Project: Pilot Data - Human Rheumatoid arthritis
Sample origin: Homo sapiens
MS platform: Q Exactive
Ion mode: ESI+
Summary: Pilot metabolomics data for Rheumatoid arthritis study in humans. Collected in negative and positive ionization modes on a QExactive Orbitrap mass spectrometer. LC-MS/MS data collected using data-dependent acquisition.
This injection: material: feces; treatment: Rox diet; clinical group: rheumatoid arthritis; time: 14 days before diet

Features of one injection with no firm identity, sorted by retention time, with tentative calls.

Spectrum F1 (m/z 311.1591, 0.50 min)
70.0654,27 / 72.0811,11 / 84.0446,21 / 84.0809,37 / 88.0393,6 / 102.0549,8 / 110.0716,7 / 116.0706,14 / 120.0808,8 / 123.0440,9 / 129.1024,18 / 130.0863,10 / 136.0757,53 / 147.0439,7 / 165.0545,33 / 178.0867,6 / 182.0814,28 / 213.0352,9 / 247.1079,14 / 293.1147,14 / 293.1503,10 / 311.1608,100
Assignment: Best ion formula, uncertain: C15H23N2O5+. A better scan would help confirm this. Confidence 0.59.
Annotated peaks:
  m/z 70.0654 C4H8N+
  m/z 72.0811 C4H10N+
  m/z 84.0446 C4H6NO+
  m/z 84.0809 C5H10N+
  m/z 88.0393 C3H6NO2+
  m/z 102.0549 C4H8NO2+
  m/z 116.0706 C5H10NO2+
  m/z 120.0808 C8H10N+
  m/z 123.0440 C7H7O2+
  m/z 129.1024 C6H13N2O+
  m/z 130.0863 C6H12NO2+
  m/z 136.0757 C8H10NO+
  m/z 147.0439 C9H7O2+
  m/z 165.0545 C9H9O3+
  m/z 178.0867 C10H12NO2+
  m/z 182.0814 C9H12NO3+
  m/z 247.1079 C13H15N2O3+
  m/z 293.1503 C15H21N2O4+
  m/z 311.1608 C15H23N2O5+ precursor

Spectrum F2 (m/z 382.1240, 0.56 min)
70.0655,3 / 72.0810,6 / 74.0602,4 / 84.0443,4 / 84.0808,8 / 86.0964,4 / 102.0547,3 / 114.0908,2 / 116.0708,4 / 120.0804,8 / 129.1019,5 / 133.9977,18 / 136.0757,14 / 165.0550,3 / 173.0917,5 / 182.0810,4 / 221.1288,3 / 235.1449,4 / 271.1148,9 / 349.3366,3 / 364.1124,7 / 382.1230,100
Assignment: Fragments with one fitting formula: 173.0917 C7H13N2O3+, 136.0757 C8H10NO+, 129.1019 C6H13N2O+, 120.0804 C8H10N+, 116.0708 C5H10NO2+, 102.0547 C4H8NO2+, 86.0964 C5H12N+, 84.0808 C5H10N+, 84.0443 C4H6NO+, 74.0602 C3H8NO+, 72.0810 C4H10N+, 70.0655 C4H8N+. Possible markers: 136.0757 (tyrosine immonium), 120.0804 (phenylalanine immonium), 86.0964 (leucine or isoleucine immonium).

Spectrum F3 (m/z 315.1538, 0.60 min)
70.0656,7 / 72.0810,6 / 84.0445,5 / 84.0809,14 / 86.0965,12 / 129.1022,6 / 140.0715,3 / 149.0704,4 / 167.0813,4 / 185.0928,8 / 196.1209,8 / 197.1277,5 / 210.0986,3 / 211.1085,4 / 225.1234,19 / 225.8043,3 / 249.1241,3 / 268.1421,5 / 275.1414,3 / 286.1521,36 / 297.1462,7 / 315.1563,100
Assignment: Fragments with one fitting formula: 167.0813 C8H11N2O2+, 129.1022 C6H13N2O+, 86.0965 C5H12N+, 84.0809 C5H10N+, 84.0445 C4H6NO+, 72.0810 C4H10N+, 70.0656 C4H8N+. Possible markers: 86.0965 (leucine or isoleucine immonium), 84.0809 (lysine or pipecolate immonium), 70.0656 (proline immonium).
